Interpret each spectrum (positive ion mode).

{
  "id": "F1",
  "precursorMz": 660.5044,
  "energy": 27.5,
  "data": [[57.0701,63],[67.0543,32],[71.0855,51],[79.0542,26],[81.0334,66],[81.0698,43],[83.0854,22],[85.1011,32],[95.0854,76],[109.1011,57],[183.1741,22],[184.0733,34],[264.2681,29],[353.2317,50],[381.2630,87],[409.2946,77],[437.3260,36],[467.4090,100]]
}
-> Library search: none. No formula scored well. Small ions: 109.1011 C8H13+, 95.0854 C7H11+, 85.1011 C6H13+, 83.0854 C6H11+, 81.0698 C6H9+, 81.0334 C5H5O+, 79.0542 C6H7+, 71.0855 C5H11+, 67.0543 C5H7+, 57.0701 C4H9+.

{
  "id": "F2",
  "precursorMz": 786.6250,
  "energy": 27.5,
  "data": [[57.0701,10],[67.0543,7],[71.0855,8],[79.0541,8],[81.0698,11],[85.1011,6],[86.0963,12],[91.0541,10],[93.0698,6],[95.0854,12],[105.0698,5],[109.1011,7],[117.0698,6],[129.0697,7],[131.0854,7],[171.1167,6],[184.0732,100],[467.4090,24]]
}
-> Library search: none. No formula scored well. Small ions: 171.1167 C13H15+, 131.0854 C10H11+, 129.0697 C10H9+, 117.0698 C9H9+, 109.1011 C8H13+, 105.0698 C8H9+, 95.0854 C7H11+, 93.0698 C7H9+, 91.0541 C7H7+, 86.0963 C5H12N+, 85.1011 C6H13+, 81.0698 C6H9+, 79.0541 C6H7+, 71.0855 C5H11+, 67.0543 C5H7+, 57.0701 C4H9+.

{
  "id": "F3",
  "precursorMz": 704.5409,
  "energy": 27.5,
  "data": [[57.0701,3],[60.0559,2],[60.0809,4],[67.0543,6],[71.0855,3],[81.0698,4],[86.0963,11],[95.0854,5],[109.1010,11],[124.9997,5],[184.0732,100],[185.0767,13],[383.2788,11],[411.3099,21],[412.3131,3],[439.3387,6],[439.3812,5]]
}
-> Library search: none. No formula scored well. Small ions: 109.1010 C8H13+, 86.0963 C5H12N+, 67.0543 C5H7+.

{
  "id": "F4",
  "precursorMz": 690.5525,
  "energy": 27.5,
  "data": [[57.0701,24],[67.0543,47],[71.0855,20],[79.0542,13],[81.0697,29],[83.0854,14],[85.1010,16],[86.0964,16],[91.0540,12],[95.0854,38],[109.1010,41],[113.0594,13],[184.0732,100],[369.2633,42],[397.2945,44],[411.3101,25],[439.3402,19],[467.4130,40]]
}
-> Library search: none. No formula scored well. Small ions: 113.0594 C6H9O2+, 109.1010 C8H13+, 95.0854 C7H11+, 91.0540 C7H7+, 86.0964 C5H12N+, 85.1010 C6H13+, 83.0854 C6H11+, 81.0697 C6H9+, 79.0542 C6H7+, 71.0855 C5H11+, 67.0543 C5H7+, 57.0701 C4H9+.

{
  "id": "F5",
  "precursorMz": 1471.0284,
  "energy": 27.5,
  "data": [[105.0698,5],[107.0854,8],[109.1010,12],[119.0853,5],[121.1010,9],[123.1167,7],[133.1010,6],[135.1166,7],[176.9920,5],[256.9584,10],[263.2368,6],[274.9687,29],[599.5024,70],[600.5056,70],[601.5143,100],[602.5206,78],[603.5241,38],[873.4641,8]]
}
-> Composition C81H148NO17P2+; not identified further. The selected precursor is its M+2 isotope peak.

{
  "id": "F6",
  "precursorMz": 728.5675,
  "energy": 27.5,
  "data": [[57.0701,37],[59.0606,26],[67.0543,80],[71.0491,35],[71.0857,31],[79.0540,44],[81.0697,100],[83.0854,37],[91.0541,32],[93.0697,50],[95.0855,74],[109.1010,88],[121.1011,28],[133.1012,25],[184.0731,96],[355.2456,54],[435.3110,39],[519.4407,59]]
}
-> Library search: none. No formula scored well. Small ions: 133.1012 C10H13+, 109.1010 C8H13+, 95.0855 C7H11+, 93.0697 C7H9+, 91.0541 C7H7+, 83.0854 C6H11+, 81.0697 C6H9+, 79.0540 C6H7+, 71.0857 C5H11+, 71.0491 C4H7O+, 67.0543 C5H7+, 59.0606 C2H7N2+, 57.0701 C4H9+.

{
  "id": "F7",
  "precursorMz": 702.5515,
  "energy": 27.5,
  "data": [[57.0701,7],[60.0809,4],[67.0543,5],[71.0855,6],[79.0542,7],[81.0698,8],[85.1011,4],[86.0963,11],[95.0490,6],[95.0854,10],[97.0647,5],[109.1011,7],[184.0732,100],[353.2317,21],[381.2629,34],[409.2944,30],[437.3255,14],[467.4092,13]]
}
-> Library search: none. No formula scored well. Small ions: 109.1011 C8H13+, 95.0854 C7H11+, 95.0490 C6H7O+, 86.0963 C5H12N+, 81.0698 C6H9+, 79.0542 C6H7+, 71.0855 C5H11+, 57.0701 C4H9+.

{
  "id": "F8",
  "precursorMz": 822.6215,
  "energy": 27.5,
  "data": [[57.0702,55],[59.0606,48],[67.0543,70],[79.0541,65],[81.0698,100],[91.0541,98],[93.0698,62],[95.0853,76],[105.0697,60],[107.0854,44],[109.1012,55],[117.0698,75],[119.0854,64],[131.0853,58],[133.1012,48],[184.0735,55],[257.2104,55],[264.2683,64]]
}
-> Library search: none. No formula scored well. Small ions: 133.1012 C10H13+, 131.0853 C10H11+, 119.0854 C9H11+, 117.0698 C9H9+, 109.1012 C8H13+, 107.0854 C8H11+, 105.0697 C8H9+, 95.0853 C7H11+, 93.0698 C7H9+, 91.0541 C7H7+, 81.0698 C6H9+, 79.0541 C6H7+, 67.0543 C5H7+, 59.0606 C2H7N2+, 57.0702 C4H9+.

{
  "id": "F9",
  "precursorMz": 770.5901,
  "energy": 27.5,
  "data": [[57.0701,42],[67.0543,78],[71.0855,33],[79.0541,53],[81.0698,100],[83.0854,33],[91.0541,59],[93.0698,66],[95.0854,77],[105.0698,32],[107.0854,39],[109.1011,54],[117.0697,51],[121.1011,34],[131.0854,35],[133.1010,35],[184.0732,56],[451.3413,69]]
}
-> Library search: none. No formula scored well. Small ions: 133.1010 C10H13+, 131.0854 C10H11+, 117.0697 C9H9+, 109.1011 C8H13+, 107.0854 C8H11+, 105.0698 C8H9+, 95.0854 C7H11+, 93.0698 C7H9+, 91.0541 C7H7+, 83.0854 C6H11+, 81.0698 C6H9+, 79.0541 C6H7+, 71.0855 C5H11+, 67.0543 C5H7+, 57.0701 C4H9+.

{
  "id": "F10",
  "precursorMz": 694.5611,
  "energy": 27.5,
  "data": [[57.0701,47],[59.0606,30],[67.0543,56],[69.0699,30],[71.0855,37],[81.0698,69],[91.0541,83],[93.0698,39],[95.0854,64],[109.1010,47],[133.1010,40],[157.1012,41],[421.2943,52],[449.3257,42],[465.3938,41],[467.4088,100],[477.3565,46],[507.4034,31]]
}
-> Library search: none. Ranked ion formulas (unconfirmed): C41H76NO7+ (score 0.90, explains 96%). The first would be C41H75NO7 as [M+H]+. Assuming C41H76NO7+: fragments: 507.4034 C31H55O5+, 477.3565 C29H49O5+, 467.4088 C29H55O4+, 465.3938 C29H53O4+, 449.3257 C27H45O5+, 421.2943 C25H41O5+, 157.1012 C12H13+, 133.1010 C10H13+, 109.1010 C8H13+, 95.0854 C7H11+, 93.0698 C7H9+, 91.0541 C7H7+, 81.0698 C6H9+, 71.0855 C5H11+, 69.0699 C5H9+, 67.0543 C5H7+, 57.0701 C4H9+.

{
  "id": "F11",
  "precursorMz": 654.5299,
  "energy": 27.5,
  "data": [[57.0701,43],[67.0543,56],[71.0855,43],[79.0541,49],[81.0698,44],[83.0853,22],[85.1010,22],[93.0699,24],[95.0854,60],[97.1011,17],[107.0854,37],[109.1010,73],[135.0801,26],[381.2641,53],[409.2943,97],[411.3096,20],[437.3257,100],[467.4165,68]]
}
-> Ion formula probably C38H72NO7+.
Peaks:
  m/z 437.3257 C26H45O5+
  m/z 411.3096 C24H43O5+
  m/z 409.2943 C24H41O5+
  m/z 381.2641 C22H37O5+
  m/z 135.0801 C9H11O+
  m/z 109.1010 C8H13+
  m/z 107.0854 C8H11+
  m/z 97.1011 C7H13+
  m/z 95.0854 C7H11+
  m/z 93.0699 C7H9+
  m/z 85.1010 C6H13+
  m/z 83.0853 C6H11+
  m/z 81.0698 C6H9+
  m/z 79.0541 C6H7+
  m/z 71.0855 C5H11+
  m/z 67.0543 C5H7+
  m/z 57.0701 C4H9+

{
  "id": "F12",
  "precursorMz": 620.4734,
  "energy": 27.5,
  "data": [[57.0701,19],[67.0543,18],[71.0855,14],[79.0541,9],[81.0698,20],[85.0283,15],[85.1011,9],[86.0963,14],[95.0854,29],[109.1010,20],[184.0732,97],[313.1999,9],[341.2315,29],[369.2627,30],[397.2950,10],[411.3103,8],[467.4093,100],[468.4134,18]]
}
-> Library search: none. No formula scored well. Small ions: 109.1010 C8H13+, 95.0854 C7H11+, 86.0963 C5H12N+, 85.1011 C6H13+, 85.0283 C4H5O2+, 81.0698 C6H9+, 79.0541 C6H7+, 71.0855 C5H11+, 67.0543 C5H7+, 57.0701 C4H9+.

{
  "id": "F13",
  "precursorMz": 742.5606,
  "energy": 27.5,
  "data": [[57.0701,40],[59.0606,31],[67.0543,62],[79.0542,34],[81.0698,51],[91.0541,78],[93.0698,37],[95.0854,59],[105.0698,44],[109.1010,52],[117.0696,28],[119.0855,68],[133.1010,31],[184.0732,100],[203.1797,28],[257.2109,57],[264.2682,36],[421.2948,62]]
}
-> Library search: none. Ranked ion formulas (unconfirmed): C45H76NO7+ (score 0.81, explains 96%). Assuming C45H76NO7+: fragment formulas: 421.2948 C25H41O5+, 264.2682 C18H34N+, 257.2109 C15H29O3+, 203.1797 C15H23+, 133.1010 C10H13+, 119.0855 C9H11+, 117.0696 C9H9+, 109.1010 C8H13+, 105.0698 C8H9+, 95.0854 C7H11+, 93.0698 C7H9+, 91.0541 C7H7+, 81.0698 C6H9+, 79.0542 C6H7+, 67.0543 C5H7+, 57.0701 C4H9+.

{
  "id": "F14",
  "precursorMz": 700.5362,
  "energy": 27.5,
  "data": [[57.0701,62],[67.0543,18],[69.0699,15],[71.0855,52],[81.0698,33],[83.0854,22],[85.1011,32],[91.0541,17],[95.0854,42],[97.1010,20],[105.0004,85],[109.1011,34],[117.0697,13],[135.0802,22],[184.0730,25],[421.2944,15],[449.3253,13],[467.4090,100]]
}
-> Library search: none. No formula scored well. Small ions: 135.0802 C9H11O+, 117.0697 C9H9+, 109.1011 C8H13+, 97.1010 C7H13+, 95.0854 C7H11+, 91.0541 C7H7+, 85.1011 C6H13+, 83.0854 C6H11+, 81.0698 C6H9+, 71.0855 C5H11+, 69.0699 C5H9+, 67.0543 C5H7+, 57.0701 C4H9+.

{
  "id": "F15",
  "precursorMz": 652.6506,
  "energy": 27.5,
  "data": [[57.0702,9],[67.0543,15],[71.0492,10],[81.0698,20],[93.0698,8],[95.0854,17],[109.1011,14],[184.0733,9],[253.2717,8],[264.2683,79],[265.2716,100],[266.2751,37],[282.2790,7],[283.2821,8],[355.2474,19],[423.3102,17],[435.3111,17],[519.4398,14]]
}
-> Ion formula probably C42H84NO3+. The selected precursor is its M+2 isotope peak.

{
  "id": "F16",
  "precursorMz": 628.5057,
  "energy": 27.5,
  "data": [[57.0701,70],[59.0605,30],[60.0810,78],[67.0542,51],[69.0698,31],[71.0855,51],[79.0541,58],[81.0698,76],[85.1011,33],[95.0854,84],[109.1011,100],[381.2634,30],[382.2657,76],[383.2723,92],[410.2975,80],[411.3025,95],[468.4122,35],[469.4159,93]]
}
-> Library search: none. No formula scored well. Small ions: 109.1011 C8H13+, 95.0854 C7H11+, 85.1011 C6H13+, 81.0698 C6H9+, 79.0541 C6H7+, 71.0855 C5H11+, 69.0698 C5H9+, 67.0542 C5H7+, 60.0810 C3H10N+, 59.0605 C2H7N2+, 57.0701 C4H9+.

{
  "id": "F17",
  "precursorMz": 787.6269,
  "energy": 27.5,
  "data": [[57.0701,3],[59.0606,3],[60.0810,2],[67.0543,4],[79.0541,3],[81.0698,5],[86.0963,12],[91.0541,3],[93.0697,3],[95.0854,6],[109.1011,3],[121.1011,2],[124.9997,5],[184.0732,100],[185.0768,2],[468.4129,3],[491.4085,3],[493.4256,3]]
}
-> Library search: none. No formula scored well. Small ions: 95.0854 C7H11+, 86.0963 C5H12N+.

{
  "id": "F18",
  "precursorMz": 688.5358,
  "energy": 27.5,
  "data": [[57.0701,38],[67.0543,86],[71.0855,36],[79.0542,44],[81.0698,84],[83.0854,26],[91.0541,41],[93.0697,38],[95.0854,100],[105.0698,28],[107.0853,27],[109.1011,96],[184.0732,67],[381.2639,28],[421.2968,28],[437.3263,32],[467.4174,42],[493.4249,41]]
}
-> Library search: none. No formula scored well. Small ions: 109.1011 C8H13+, 107.0853 C8H11+, 105.0698 C8H9+, 95.0854 C7H11+, 93.0697 C7H9+, 91.0541 C7H7+, 83.0854 C6H11+, 81.0698 C6H9+, 79.0542 C6H7+, 71.0855 C5H11+, 67.0543 C5H7+, 57.0701 C4H9+.

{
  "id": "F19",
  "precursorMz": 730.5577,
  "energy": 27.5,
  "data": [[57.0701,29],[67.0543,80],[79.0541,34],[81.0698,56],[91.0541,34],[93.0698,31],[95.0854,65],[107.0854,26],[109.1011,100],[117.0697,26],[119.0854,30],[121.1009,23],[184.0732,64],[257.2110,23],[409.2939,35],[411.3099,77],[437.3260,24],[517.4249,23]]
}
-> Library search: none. Ranked ion formulas (unconfirmed): C42H77NNaO7+ (score 0.08, explains 100%). Small ions: 119.0854 C9H11+, 117.0697 C9H9+, 109.1011 C8H13+, 107.0854 C8H11+, 95.0854 C7H11+, 93.0698 C7H9+, 91.0541 C7H7+, 81.0698 C6H9+, 79.0541 C6H7+, 67.0543 C5H7+, 57.0701 C4H9+.

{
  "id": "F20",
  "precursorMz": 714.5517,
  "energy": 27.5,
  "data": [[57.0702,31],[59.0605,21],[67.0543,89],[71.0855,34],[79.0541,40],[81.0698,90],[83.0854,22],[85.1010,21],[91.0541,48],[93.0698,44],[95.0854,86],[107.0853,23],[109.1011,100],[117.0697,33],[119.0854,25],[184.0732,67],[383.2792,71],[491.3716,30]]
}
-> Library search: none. Ranked ion formulas (unconfirmed): C40H76NO9+ (score 0.67, explains 92%). The first would be C40H75NO9 as [M+H]+. Assuming C40H76NO9+: fragment formulas: 383.2792 C22H39O5+, 119.0854 C9H11+, 117.0697 C9H9+, 109.1011 C8H13+, 107.0853 C8H11+, 95.0854 C7H11+, 93.0698 C7H9+, 91.0541 C7H7+, 85.1010 C6H13+, 83.0854 C6H11+, 81.0698 C6H9+, 79.0541 C6H7+, 71.0855 C5H11+, 67.0543 C5H7+, 57.0702 C4H9+.

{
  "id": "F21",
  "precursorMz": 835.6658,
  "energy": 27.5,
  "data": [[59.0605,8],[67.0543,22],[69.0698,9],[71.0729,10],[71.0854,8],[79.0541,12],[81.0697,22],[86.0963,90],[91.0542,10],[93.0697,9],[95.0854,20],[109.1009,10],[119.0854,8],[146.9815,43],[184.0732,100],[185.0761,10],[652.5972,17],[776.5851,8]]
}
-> Ion formula probably C47H93N2NaO6P+.
Peaks:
  m/z 146.9815 C2H5NaO4P+
  m/z 119.0854 C9H11+
  m/z 109.1009 C8H13+
  m/z 95.0854 C7H11+
  m/z 93.0697 C7H9+
  m/z 91.0542 C7H7+
  m/z 86.0963 C5H12N+
  m/z 81.0697 C6H9+
  m/z 79.0541 C6H7+
  m/z 71.0854 C5H11+
  m/z 69.0698 C5H9+
  m/z 67.0543 C5H7+
  m/z 59.0605 C2H7N2+

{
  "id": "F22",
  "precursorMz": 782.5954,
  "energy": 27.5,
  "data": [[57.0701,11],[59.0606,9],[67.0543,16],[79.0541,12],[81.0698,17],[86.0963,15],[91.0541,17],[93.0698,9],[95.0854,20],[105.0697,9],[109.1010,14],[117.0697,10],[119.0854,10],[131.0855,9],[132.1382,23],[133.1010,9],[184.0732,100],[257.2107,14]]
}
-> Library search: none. No formula scored well. Small ions: 133.1010 C10H13+, 132.1382 C7H18NO+, 131.0855 C10H11+, 119.0854 C9H11+, 117.0697 C9H9+, 109.1010 C8H13+, 105.0697 C8H9+, 95.0854 C7H11+, 93.0698 C7H9+, 91.0541 C7H7+, 86.0963 C5H12N+, 81.0698 C6H9+, 79.0541 C6H7+, 67.0543 C5H7+, 59.0606 C2H7N2+, 57.0701 C4H9+.

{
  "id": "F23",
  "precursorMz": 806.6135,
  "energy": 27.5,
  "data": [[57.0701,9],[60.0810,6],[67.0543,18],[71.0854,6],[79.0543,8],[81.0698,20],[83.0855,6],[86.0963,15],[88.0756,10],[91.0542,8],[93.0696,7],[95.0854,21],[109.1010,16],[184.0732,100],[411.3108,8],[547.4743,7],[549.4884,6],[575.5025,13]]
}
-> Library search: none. No formula scored well. Small ions: 109.1010 C8H13+, 95.0854 C7H11+, 93.0696 C7H9+, 91.0542 C7H7+, 88.0756 C4H10NO+, 86.0963 C5H12N+, 83.0855 C6H11+, 81.0698 C6H9+, 79.0543 C6H7+, 71.0854 C5H11+, 67.0543 C5H7+, 60.0810 C3H10N+, 57.0701 C4H9+.

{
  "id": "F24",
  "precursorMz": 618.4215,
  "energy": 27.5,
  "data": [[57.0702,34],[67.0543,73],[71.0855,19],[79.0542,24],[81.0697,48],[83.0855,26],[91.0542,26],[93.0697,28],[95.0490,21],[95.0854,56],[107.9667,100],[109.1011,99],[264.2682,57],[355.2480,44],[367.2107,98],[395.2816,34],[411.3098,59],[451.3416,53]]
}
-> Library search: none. No formula scored well. Small ions: 109.1011 C8H13+, 95.0854 C7H11+, 95.0490 C6H7O+, 93.0697 C7H9+, 91.0542 C7H7+, 83.0855 C6H11+, 81.0697 C6H9+, 79.0542 C6H7+, 71.0855 C5H11+, 67.0543 C5H7+, 57.0702 C4H9+.

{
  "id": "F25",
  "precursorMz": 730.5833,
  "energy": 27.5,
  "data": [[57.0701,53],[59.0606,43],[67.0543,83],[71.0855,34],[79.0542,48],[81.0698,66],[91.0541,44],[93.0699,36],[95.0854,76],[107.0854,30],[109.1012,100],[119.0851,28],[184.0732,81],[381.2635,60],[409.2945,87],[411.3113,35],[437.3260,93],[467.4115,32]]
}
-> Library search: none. No formula scored well. Small ions: 119.0851 C9H11+, 109.1012 C8H13+, 107.0854 C8H11+, 95.0854 C7H11+, 93.0699 C7H9+, 91.0541 C7H7+, 81.0698 C6H9+, 79.0542 C6H7+, 71.0855 C5H11+, 67.0543 C5H7+, 59.0606 C2H7N2+, 57.0701 C4H9+.
